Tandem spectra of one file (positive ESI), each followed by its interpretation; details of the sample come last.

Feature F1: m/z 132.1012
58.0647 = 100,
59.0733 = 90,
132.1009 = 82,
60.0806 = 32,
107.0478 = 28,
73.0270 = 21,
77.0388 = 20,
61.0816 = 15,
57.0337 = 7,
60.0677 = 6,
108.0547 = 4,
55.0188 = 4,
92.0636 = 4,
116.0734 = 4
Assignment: Ion C6H14NO2+, likely [M+H]+ of C6H13NO2; structure open. tR 0.1 min.
Structure candidates for C6H13NO2 [M+H]+, most likely first: Beta-alanine betaine, C[N+](C)(C)CCC(=O)[O-]: 55% | none of these: 45%
Fragment ions: 57.0337 = C3H5O+ | 58.0647 = C3H8N+ | 60.0806 = C3H10N+ | 73.0270 = C3H5O2+ | 132.1009 = C6H14NO2+ (precursor)

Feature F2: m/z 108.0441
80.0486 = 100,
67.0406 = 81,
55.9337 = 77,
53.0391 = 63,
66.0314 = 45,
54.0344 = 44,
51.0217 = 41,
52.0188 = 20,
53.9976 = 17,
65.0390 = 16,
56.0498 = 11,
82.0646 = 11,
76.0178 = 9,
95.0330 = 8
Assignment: Ion C6H6NO+, likely [M+H]+ of C6H5NO; structure open. tR 0.4 min.
Structure candidates for C6H5NO [M+H]+, most likely first: C=C1C=CN=CC1=O (in silico): 5% | 5-methylidenepyridin-2-one, C=C1C=CC(=O)N=C1: 4% | 3-methylidenepyridin-4-one, C=C1C=NC=CC1=O: 4% | none of these: 87%
Fragment ions: 51.0217 = C4H3+ | 52.0188 = C3H2N+ | 53.0391 = C4H5+ | 53.9976 = C2NO+ | 54.0344 = C3H4N+ | 65.0390 = C5H5+ | 80.0486 = C5H6N+

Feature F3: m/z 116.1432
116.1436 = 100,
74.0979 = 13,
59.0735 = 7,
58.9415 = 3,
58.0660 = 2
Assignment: Ion formula C7H18N+; adduct and structure open. This scan alone may not settle the call. tR 0.4 min.

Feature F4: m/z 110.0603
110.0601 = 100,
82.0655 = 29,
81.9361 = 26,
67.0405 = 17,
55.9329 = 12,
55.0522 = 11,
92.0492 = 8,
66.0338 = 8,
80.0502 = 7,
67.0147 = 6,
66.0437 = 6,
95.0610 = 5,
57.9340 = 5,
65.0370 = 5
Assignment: Ion C6H8NO+, likely [M+H]+ of C6H7NO; structure open. tR 0.4 min.

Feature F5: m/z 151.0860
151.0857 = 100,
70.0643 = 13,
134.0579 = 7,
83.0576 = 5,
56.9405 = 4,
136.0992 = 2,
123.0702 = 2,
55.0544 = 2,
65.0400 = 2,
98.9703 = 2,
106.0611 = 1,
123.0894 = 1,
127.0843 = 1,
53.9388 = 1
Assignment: Ion formula C8H11N2O+; adduct and structure open. tR 0.4 min.

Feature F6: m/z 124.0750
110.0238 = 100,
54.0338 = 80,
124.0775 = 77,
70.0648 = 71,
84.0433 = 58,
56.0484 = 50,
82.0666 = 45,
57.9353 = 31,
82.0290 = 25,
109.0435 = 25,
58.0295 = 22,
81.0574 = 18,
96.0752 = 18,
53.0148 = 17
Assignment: Mass differences fit C3H6 to 82.0290. Low-mass fragments fit 82.0290 C4H4NO+, 70.0648 C4H8N+, 58.0295 C2H4NO+, 56.0484 C3H6N+, 54.0338 C3H4N+, 53.0148 C2HN2+. No confident formula. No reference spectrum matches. tR 0.5 min.

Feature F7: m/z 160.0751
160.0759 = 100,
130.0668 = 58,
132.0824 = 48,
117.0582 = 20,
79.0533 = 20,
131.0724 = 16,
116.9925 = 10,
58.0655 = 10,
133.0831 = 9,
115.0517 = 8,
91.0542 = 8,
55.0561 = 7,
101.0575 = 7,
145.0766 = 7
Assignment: Ion C10H10NO+, likely [M+H]+ of C10H9NO; structure open. tR 0.5 min.

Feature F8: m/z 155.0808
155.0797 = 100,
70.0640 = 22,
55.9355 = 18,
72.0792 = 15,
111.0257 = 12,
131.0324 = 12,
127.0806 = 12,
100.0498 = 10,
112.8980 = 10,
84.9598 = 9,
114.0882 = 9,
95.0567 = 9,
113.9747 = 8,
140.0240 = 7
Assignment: Best ion formula, uncertain: C7H11N2O2+. tR 0.5 min.

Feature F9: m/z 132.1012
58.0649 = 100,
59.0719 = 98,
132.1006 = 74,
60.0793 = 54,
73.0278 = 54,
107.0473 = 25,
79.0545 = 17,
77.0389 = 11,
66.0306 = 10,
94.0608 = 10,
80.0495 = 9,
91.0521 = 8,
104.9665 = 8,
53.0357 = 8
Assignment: Ion C6H14NO2+, likely [M+H]+ of C6H13NO2; structure open. tR 0.9 min.
Structure candidates for C6H13NO2 [M+H]+, most likely first: Beta-alanine betaine, C[N+](C)(C)CCC(=O)[O-]: 55% | none of these: 45%
Fragment ions: 58.0649 = C3H8N+ | 60.0793 = C3H10N+ | 73.0278 = C3H5O2+ | 79.0545 = C6H7+ | 80.0495 = C5H6N+ | 132.1006 = C6H14NO2+ (precursor)

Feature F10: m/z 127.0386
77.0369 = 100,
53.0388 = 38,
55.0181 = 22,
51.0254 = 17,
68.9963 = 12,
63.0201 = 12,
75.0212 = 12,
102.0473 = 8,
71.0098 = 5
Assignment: Best ion formula, uncertain: C6H7O3+. This scan alone may not settle the call. Some main peaks are unassigned, so the spectrum may be mixed. tR 0.9 min.

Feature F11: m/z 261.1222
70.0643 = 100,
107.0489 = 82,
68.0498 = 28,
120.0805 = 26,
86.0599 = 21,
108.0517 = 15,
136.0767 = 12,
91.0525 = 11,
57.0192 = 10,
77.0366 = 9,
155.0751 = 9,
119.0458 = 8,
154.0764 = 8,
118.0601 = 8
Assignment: Likely cyclo(tyrosyl-prolyl), O=C1NC(Cc2ccc(O)cc2)C(=O)N2CCCC12 or a close isomer (C14H16N2O3, [M+H]+). Likely class: Carboxylic acids and derivatives. tR 1.0 min.
Structure candidates for C14H16N2O3 [M+H]+, most likely first: cyclo(tyrosyl-prolyl), O=C1NC(Cc2ccc(O)cc2)C(=O)N2CCCC12: 79% | O=C1NC2CCCN(C2=O)C1Cc1ccc(O)cc1: 5% | none of these: 16%
Fragment ions: 68.0498 = C4H6N+ | 70.0643 = C4H8N+ | 86.0599 = C4H8NO+ | 91.0525 = C7H7+ | 107.0489 = C7H7O+ | 119.0458 = C3H7N2O3+ | 120.0805 = C8H10N+ | 136.0767 = C8H10NO+

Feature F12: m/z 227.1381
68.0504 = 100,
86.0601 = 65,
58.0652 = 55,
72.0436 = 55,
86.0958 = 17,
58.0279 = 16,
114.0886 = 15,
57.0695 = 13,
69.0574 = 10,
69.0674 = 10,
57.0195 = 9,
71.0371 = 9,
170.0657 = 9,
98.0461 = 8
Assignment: [M+H]+ of C11H18N2O3; a weak lead is cyclo(L-Leu-L-4-Hyp), CC(C)CC1NC(=O)C2CC(O)CN2C1=O or something close to it. Likely class: Carboxylic acids and derivatives. tR 1.0 min.
Structure candidates for C11H18N2O3 [M+H]+, most likely first: cyclo(L-Leu-L-4-Hyp), CC(C)CC1NC(=O)C2CC(O)CN2C1=O: 21% | CC(C)CC1NC(=O)C2C(O)CCN2C1=O: 6% | CCC(C)C1NC(=O)C2CC(O)CN2C1=O: 4% | CCC(C)C1NC(=O)C2C(O)CCN2C1=O: 4% | none of these: 65%
Fragment ions: 57.0695 = C4H9+ | 58.0279 = C2H4NO+ | 58.0652 = C3H8N+ | 68.0504 = C4H6N+ | 72.0436 = C3H6NO+ | 86.0601 = C4H8NO+ | 86.0958 = C5H12N+

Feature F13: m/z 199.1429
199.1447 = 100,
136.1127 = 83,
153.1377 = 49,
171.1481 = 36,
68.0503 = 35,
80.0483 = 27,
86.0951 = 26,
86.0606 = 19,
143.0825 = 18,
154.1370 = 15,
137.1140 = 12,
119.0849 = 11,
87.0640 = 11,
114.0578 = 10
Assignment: Best ion formula, uncertain: C10H19N2O2+. tR 1.0 min.
Fragment ions: 68.0503 = C4H6N+ | 80.0483 = C5H6N+ | 86.0606 = C4H8NO+ | 86.0951 = C5H12N+ | 119.0849 = C9H11+ | 136.1127 = C9H14N+ | 143.0825 = C6H11N2O2+ | 153.1377 = C9H17N2+ | 171.1481 = C9H19N2O+ | 199.1447 = C10H19N2O2+ (precursor)

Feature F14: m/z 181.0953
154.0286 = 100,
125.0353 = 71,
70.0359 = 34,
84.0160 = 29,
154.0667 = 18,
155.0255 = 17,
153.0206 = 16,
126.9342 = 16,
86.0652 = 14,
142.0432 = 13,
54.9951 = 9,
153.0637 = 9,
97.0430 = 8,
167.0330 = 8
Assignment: Ion formula C9H13N2O2+; adduct and structure open. This scan alone may not settle the call. tR 1.1 min.

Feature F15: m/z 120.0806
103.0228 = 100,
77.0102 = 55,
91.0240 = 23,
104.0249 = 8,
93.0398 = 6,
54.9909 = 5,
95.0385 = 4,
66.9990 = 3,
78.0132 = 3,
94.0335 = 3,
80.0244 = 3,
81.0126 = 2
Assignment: Best ion formula, uncertain: C8H10N+. Possibly formed in the source. Some main peaks are unassigned, so the spectrum may be mixed. tR 1.3 min.

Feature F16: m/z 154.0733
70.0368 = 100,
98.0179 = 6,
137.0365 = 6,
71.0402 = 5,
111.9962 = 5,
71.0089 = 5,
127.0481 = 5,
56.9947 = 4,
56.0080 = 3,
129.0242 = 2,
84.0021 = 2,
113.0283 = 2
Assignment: Best ion formula, uncertain: C5H8N5O+. This scan alone may not settle the call. Some main peaks are unassigned, so the spectrum may be mixed. tR 1.3 min.

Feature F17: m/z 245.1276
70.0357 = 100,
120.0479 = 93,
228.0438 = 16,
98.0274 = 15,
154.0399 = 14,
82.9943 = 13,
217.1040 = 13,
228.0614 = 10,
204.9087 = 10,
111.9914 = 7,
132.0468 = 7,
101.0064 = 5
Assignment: Best ion formula, uncertain: C14H17N2O2+. This scan alone may not settle the call. tR 1.3 min.

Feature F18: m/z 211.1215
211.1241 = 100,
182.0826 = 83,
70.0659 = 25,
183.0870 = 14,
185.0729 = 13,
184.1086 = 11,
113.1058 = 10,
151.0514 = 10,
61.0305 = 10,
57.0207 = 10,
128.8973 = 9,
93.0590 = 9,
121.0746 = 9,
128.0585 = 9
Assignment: Tentatively 3-Amino-9-ethylcarbazole, CCn1c2ccccc2c2cc(N)ccc21 (C14H14N2, [M+H]+). Likely class: Indoles and derivatives. tR 1.3 min.
Structure candidates for C14H14N2 [M+H]+, most likely first: 3-Amino-9-ethylcarbazole, CCn1c2ccccc2c2cc(N)ccc21: 58% | none of these: 42%
Fragment ions: 70.0659 = C4H8N+ | 121.0746 = C7H9N2+ | 211.1241 = C14H15N2+ (precursor)

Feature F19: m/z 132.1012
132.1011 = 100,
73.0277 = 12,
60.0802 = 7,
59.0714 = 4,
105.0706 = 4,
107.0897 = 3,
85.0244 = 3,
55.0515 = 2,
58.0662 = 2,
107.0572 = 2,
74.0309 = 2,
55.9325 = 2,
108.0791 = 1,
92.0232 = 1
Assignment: Ion C6H14NO2+, likely [M+H]+ of C6H13NO2; structure open. tR 1.4 min.
Structure candidates, most likely first: Beta-alanine betaine, C[N+](C)(C)CCC(=O)[O-] as [M+H]+: 11% | (2-hydroxy-3-oxopropyl)-trimethylazanium, C[N+](C)(C)CC(O)C=O as [M]+: 10% | [3-(hydroxymethyl)oxiran-2-yl]-trimethylazanium, C[N+](C)(C)C1OC1CO as [M]+: 3% | none of these: 76%
Fragment ions: 58.0662 = C3H8N+ | 60.0802 = C3H10N+ | 73.0277 = C3H5O2+ | 132.1011 = C6H14NO2+ (precursor)

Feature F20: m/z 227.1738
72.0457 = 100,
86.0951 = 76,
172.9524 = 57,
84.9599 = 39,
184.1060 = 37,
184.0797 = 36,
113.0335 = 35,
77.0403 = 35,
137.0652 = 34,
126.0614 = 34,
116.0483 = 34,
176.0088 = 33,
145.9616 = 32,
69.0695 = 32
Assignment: Ion formula C12H23N2O2+; adduct and structure open. This scan alone may not settle the call. Some main peaks are unassigned, so the spectrum may be mixed. tR 1.4 min.

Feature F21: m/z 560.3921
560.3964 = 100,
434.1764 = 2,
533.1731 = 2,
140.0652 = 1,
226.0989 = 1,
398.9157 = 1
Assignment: Best ion formula, uncertain: C33H54NO6+. This scan alone may not settle the call. tR 1.5 min.

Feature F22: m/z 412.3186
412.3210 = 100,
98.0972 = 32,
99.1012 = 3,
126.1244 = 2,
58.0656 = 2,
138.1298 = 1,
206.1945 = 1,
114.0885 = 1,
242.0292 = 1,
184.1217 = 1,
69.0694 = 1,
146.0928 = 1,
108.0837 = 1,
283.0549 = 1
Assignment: Ion formula C27H42NO2+; adduct and structure open. This scan alone may not settle the call. tR 1.6 min.
Fragment ions: 58.0656 = C3H8N+ | 98.0972 = C6H12N+ | 412.3210 = C27H42NO2+ (precursor)

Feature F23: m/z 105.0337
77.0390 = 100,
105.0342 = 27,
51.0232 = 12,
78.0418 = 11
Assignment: Best ion formula, uncertain: C7H5O+. This scan alone may not settle the call. tR 1.8 min.
Structure candidates for C7H4O [M+H]+, most likely first: bicyclo[4.1.0]hepta-1,3,5-trien-7-one, O=c1c2ccccc12: 11% | C#CC=CC#CC=O (in silico): 4% | none of these: 85%
Fragment ions: 51.0232 = C4H3+ | 77.0390 = C6H5+ | 105.0342 = C7H5O+ (precursor)

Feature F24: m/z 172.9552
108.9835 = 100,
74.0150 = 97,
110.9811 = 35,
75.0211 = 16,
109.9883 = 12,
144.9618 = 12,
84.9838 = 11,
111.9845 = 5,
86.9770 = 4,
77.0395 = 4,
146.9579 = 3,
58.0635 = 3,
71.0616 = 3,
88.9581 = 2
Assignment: Best ion formula, uncertain: C7H3Cl2O+. tR 1.8 min.
Structure candidates for C7H4Cl2O2 [M+H-H2O]+, most likely first: 2,6-dichlorobenzoic acid, O=C(O)c1c(Cl)cccc1Cl: 45% | none of these: 55%
Fragment ions: 84.9838 = C4H2Cl+ | 144.9618 = C6H3Cl2+

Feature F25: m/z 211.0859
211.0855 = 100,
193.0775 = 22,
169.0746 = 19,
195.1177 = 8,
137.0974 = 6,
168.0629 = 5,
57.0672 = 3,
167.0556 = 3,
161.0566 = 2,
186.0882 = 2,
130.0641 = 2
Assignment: Ion formula C13H11N2O+; adduct and structure open. This scan alone may not settle the call. tR 1.9 min.

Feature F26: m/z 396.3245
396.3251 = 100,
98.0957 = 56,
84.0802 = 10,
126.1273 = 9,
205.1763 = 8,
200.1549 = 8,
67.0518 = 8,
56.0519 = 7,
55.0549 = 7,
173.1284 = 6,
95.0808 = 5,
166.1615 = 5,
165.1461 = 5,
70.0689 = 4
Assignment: Best ion formula, uncertain: C27H42NO+. Another ion of the same compound would help confirm this. tR 2.0 min.
Fragment ions: 55.0549 = C4H7+ | 84.0802 = C5H10N+ | 98.0957 = C6H12N+ | 126.1273 = C8H16N+ | 396.3251 = C27H42NO+ (precursor)

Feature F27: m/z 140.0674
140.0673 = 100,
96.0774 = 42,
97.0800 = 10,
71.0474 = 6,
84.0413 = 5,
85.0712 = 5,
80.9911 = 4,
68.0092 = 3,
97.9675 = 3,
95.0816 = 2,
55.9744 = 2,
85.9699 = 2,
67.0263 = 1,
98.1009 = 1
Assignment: Best ion formula, uncertain: C5H11NNaO2+. This scan alone may not settle the call. tR 2.0 min.
Fragment ions: 68.0092 = CH3NNaO+ | 71.0474 = C4H7O+ | 84.0413 = C2H7NNaO+ | 96.0774 = C4H11NNa+ | 140.0673 = C5H11NNaO2+ (precursor)

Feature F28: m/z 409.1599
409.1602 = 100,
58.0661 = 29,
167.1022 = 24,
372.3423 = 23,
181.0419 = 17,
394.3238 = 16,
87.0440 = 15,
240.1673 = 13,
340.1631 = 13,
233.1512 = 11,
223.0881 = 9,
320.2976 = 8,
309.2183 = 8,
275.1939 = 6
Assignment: Best ion formula, uncertain: C22H26NaO6+. This scan alone may not settle the call. tR 2.0 min.

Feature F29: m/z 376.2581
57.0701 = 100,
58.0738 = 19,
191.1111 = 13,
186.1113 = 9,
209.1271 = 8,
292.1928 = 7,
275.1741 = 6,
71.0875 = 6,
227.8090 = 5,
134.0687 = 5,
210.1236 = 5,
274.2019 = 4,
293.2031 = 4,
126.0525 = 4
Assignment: Ion C21H34N3O3+, likely [M+H]+ of C21H33N3O3; structure open. tR 2.1 min.
Structure candidates for C21H33N3O3 [M+H]+, most likely first: CC(C)(C)C(=O)Nc1cc(NC(=O)C(C)(C)C)cc(NC(=O)C(C)(C)C)c1: 27% | none of these: 73%
Fragment ions: 57.0701 = C4H9+ | 186.1113 = C9H16NO3+ | 209.1271 = C11H17N2O2+ | 210.1236 = C10H16N3O2+ | 275.1741 = C16H23N2O2+

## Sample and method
Organism: Antarctic bacteria
Instrument: Agilent QTOF
Treatment: sodium nitroprusside (SNP)
Dataset: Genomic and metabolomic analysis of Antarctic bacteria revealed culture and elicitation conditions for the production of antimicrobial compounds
